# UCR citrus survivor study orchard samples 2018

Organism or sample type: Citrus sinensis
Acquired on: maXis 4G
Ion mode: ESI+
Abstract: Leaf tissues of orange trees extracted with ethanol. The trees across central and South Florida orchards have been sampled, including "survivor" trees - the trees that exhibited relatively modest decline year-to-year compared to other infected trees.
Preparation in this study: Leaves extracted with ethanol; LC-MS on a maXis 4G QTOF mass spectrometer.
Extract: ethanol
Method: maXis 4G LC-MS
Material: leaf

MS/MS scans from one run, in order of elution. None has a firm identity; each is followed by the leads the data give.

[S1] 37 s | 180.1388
BIG PEAKS, over 30%: [180.1381 [C11H18NO+ (precursor)], 121.0644 [C8H9O+ loss of C3H9N]]
MID-SIZE PEAKS, 10 to 30%: [174.1267, 170.0189]
SMALL PEAKS, up to 10%: [177.0499, 174.0636, 162.0884, 158.0464, 151.0737, 151.0336, 140.9644, 139.9662, 139.0412, 134.0107, 133.1017 [C10H13+ loss of CH5NO], 119.0449, 113.0890, 109.0287, 106.0079, 103.0541 [C8H7+ loss of C3H11NO], 93.0703 [C7H9+ loss of C4H9NO], 81.0692 [C6H9+ loss of C5H9NO]]
ID: Tentative composition C11H18NO+. Estimated probability 0.87.

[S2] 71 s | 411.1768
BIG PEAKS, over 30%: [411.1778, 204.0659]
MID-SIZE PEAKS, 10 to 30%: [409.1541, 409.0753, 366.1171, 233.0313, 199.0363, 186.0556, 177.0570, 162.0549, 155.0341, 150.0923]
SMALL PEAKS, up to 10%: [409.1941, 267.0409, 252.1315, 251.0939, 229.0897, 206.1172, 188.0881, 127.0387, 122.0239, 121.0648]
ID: Fragments with one fitting formula: 155.0341 C7H7O4+, 127.0387 C6H7O3+, 121.0648 C8H9O+. Formula: undetermined. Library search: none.

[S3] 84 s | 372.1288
BIG PEAKS, over 30%: [372.1300 [C16H22NO9+ (precursor)], 268.0827, 250.0701 [C12H12NO5+], 177.0555 [C10H9O3+], 147.0431 [C9H7O2+], 127.0371, 124.0390 [C6H6NO2+], 106.0279 [C6H4NO+]]
MID-SIZE PEAKS, 10 to 30%: [329.1136, 327.1595, 251.0699, 213.1157 [C14H15NO+•], 208.0951, 208.0634, 178.0556, 163.0341, 162.0543 [C9H8NO2+], 147.0811 [C10H11O+], 145.0478, 145.0276 [C9H5O2+], 130.0853 [C6H12NO2+], 81.0314]
ID: Tentative composition C16H22NO9+. This scan alone may not settle the call. Estimated probability 0.80.

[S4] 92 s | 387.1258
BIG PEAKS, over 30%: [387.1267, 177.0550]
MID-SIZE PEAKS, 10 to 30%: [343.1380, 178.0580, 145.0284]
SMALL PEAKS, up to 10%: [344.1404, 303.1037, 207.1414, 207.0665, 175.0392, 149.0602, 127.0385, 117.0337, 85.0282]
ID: Formula: undetermined. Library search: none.

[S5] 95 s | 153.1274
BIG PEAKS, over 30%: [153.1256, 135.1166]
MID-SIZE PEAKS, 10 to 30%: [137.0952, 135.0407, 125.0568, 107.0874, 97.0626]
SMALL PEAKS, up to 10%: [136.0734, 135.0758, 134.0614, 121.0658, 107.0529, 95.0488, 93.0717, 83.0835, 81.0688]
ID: Mass differences fit H2O to 135.1166. Fragments with one fitting formula: 135.1166 C10H15+, 95.0488 C6H7O+. Formula: undetermined. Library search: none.

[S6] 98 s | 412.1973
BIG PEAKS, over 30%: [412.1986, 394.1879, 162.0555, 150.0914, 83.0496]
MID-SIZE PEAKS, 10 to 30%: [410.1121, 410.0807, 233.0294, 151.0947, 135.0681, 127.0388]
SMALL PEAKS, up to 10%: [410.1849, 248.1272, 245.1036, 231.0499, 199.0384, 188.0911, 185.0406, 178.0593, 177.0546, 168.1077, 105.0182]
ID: Fragments with one fitting formula: 150.0914 C9H12NO+, 127.0388 C6H7O3+, 83.0496 C5H7O+. Formula: undetermined. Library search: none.

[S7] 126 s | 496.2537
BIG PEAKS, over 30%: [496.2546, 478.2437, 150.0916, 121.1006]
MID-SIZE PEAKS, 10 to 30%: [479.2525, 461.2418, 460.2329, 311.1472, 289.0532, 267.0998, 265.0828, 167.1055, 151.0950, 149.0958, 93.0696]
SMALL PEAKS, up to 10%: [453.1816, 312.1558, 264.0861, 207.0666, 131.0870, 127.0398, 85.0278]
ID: Mass differences fit H2O to 478.2437, 2 H2O to 460.2329. Fragments with one fitting formula: 150.0916 C9H12NO+, 149.0958 C10H13O+, 121.1006 C9H13+, 93.0696 C7H9+, 85.0278 C4H5O2+. Formula: undetermined. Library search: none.

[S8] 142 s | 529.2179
BIG PEAKS, over 30%: [529.2189 [C27H33N2O9+ (precursor)], 177.0552 [C10H9O3+], 160.0758 [C10H10NO+]]
MID-SIZE PEAKS, 10 to 30%: [527.2420, 321.0994 [C19H15NO4+•], 207.0648 [C11H11O4+], 191.1185 [C11H15N2O+], 178.0601, 148.0758 [C9H10NO+], 145.0275 [C9H5O2+]]
SMALL PEAKS, up to 10%: [527.2820, 527.2001, 526.3090, 339.1158, 282.0923 [C20H12NO+], 209.0756, 175.0391 [C10H7O3+], 161.0728, 151.0414, 149.0724, 146.0579, 123.1171 [C9H15+]]
ID: Tentative composition C27H33N2O9+. Estimated probability 0.58.

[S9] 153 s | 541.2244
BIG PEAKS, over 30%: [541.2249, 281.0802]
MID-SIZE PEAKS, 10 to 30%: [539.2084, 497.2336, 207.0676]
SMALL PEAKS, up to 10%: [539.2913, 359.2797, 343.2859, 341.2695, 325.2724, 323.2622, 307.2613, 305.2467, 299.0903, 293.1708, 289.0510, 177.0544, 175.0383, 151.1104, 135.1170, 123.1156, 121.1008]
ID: Mass differences fit CO2 to 497.2336. Fragments with one fitting formula: 135.1170 C10H15+, 121.1008 C9H13+. Formula: undetermined. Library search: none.

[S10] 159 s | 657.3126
BIG PEAKS, over 30%: [225.1492 [C13H21O3+], 207.1397, 169.0864 [C9H13O3+], 161.1341, 151.0755 [C9H11O2+]]
MID-SIZE PEAKS, 10 to 30%: [226.1538, 207.0663, 189.1275 [C13H17O+], 125.0607, 123.0802 [C8H11O+], 121.1018 [C9H13+], 105.0698 [C8H9+], 93.0699 [C7H9+]]
SMALL PEAKS, up to 10%: [311.1521, 205.1195, 179.1436 [C12H19O+], 170.0917, 152.0780, 133.0649 [C9H9O+], 119.0859 [C9H11+], 107.0855 [C8H11+], 81.0703 [C6H9+]]
ID: Tentative composition C32H49O14+. Estimated probability 0.62.

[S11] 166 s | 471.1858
BIG PEAKS, over 30%: [207.0648 [C11H11O4+]]
MID-SIZE PEAKS, 10 to 30%: [369.1160, 205.1236, 175.0382 [C10H7O3+], 159.1165 [C12H15+], 147.0444 [C9H7O2+]]
SMALL PEAKS, up to 10%: [351.1072 [C17H19O8+], 229.0860 [C14H13O3+], 227.1646, 209.1537 [C13H21O2+], 208.0688, 207.1373 [C13H19O2+], 187.1124 [C13H15O+], 163.0626, 162.0544, 145.1014 [C11H13+], 145.0510, 127.0378, 121.1005 [C9H13+], 119.0841, 119.0499 [C8H7O+], 103.0376]
ID: Tentative composition C22H31O11+. Estimated probability 0.84.

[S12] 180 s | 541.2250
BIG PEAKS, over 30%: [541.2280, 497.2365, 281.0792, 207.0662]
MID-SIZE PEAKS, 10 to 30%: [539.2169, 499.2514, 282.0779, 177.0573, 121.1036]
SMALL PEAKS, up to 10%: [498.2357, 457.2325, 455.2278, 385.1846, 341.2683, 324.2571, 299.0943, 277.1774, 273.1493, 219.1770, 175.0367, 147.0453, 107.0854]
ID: Fragments with one fitting formula: 107.0854 C8H11+. Formula: undetermined. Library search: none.

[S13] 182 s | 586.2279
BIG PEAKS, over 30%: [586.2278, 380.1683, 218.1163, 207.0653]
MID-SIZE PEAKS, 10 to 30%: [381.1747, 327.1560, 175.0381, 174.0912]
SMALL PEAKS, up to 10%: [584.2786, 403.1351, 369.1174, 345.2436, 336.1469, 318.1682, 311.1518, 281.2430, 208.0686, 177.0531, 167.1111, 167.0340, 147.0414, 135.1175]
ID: Formula: undetermined. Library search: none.

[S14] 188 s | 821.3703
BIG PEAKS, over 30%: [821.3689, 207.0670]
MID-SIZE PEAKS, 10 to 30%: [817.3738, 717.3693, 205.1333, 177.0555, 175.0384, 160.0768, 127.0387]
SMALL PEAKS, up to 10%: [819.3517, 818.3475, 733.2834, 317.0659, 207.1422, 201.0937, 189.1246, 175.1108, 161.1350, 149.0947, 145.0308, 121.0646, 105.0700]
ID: Fragments with one fitting formula: 127.0387 C6H7O3+, 121.0646 C8H9O+, 105.0700 C8H9+. Formula: undetermined. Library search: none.

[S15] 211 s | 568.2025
BIG PEAKS, over 30%: [405.1224, 302.1382 [C17H20NO4+], 207.0656 [C11H11O4+]]
MID-SIZE PEAKS, 10 to 30%: [375.0701 [C18H15O9+], 320.1513, 318.0972 [C16H16NO6+], 303.1434, 287.1176, 272.0896 [C12H16O7+•], 270.1113 [C16H16NO3+], 254.0818 [C15H12NO3+], 208.0697, 177.0561, 175.0386 [C10H7O3+], 147.0439 [C9H7O2+]]
SMALL PEAKS, up to 10%: [568.2041 [C26H34NO13+ (precursor)], 406.1164, 390.0920, 376.0713, 269.1058, 258.1139, 119.0491 [C8H7O+]]
ID: Tentative composition C26H34NO13+. Estimated probability 0.84.

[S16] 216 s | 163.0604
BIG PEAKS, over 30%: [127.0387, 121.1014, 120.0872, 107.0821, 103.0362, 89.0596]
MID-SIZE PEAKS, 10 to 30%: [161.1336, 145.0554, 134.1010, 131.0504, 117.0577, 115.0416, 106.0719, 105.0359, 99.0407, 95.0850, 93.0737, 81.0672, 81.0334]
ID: The ion is C6H11O5+.

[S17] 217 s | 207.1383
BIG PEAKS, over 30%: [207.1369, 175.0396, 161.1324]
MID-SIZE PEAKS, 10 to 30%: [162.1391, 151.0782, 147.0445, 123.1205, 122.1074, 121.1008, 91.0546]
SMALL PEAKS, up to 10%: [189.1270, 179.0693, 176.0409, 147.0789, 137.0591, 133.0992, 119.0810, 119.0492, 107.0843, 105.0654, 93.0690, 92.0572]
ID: Tentative composition C13H19O2+. The call may need more than this one scan.

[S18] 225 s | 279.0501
BIG PEAKS, over 30%: [105.0333 [C7H5O+]]
MID-SIZE PEAKS, 10 to 30%: [279.0501 [C13H11O7+ (precursor)]]
SMALL PEAKS, up to 10%: [277.2209, 266.0787, 263.2509, 259.1090, 253.1397, 251.2044, 238.9985, 231.9976, 187.1138, 177.0093, 147.1188, 144.0781, 142.0633, 131.9729, 121.0311, 109.1020, 94.0728, 81.0683, 79.0600, 77.0396]
ID: Tentative composition C13H11O7+. Estimated probability 0.82.

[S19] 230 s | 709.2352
BIG PEAKS, over 30%: [405.1177 [C20H21O9+], 258.0862, 257.0809 [C15H13O4+], 207.0662, 153.0181 [C7H5O4+], 127.0395 [C6H7O3+]]
MID-SIZE PEAKS, 10 to 30%: [692.3709, 406.1198, 375.0756 [C11H19O14+], 369.1159, 344.1503, 299.0880, 289.0971, 251.0694 [C16H11O3+], 237.0792, 177.0550 [C10H9O3+], 175.0387 [C10H7O3+], 165.0905 [C10H13O2+], 163.0593 [C6H11O5+], 147.0653 [C6H11O4+], 145.0499 [C6H9O4+], 85.0302]
ID: Likely formula C33H40O17 ([M+H]+, ion C33H41O17+). Likely class: Flavonoids. Estimated probability 0.75.
Chance of each structure for C33H40O17 [M+H]+: Melitidin, CC1OC(OC2C(c3cc(O)c4c(c3)OC(c3ccc(O)cc3)CC4=O)OC(COC(=O)CC(C)(O)CC(=O)O)C(O)C2O)C(O)C(O)C1O: 0.10; CC1OC(OC2C(Oc3cc(O)c4c(c3)OC(c3ccccc3)CC4=O)OC(COC(=O)CC(C)(O)CC(=O)O)C(O)C2O)C(O)C(O)C1O (in silico): 0.04; none of these: 0.86

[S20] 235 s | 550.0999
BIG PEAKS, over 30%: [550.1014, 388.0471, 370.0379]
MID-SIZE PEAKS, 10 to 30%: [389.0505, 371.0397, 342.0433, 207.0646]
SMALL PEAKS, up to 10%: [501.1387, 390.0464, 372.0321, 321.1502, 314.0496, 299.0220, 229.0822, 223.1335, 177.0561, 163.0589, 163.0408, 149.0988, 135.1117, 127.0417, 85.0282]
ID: Mass differences fit C6H10O5 to 388.0471. Fragments with one fitting formula: 85.0282 C4H5O2+. Formula: undetermined. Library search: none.

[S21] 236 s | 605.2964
BIG PEAKS, over 30%: [207.0663 [C12H7N4+], 175.0385 [C10H7O3+]]
MID-SIZE PEAKS, 10 to 30%: [369.1195 [C18H17N4O5+], 349.1408 [C20H19N3O3+•], 345.2424 [C22H33O3+], 243.1722 [C15H21N3+•], 147.0429 [C7H5N3O+•]]
SMALL PEAKS, up to 10%: [603.3163, 351.1088 [C18H15N4O4+], 350.1508, 323.2548, 301.0745, 289.0558 [C12H9N4O5+], 219.1742 [C15H23O+], 208.0698, 201.1619, 177.1282 [C12H17O+], 133.1010 [C10H13+], 123.1150, 109.1018 [C8H13+], 93.0697 [C7H9+], 81.0319]
ID: Tentative composition C33H41N4O7+. The call may need more than this one scan. Estimated probability 0.64.

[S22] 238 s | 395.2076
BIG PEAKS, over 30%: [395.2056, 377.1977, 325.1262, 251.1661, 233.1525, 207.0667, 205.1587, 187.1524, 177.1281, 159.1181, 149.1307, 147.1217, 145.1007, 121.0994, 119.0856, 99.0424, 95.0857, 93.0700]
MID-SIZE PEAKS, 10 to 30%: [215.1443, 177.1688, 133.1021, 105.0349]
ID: Mass differences fit H2O to 377.1977, C6H12O6 to 215.1443. Fragments with one fitting formula: 145.1007 C11H13+, 119.0856 C9H11+, 95.0857 C7H11+, 93.0700 C7H9+. Formula: undetermined. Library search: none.
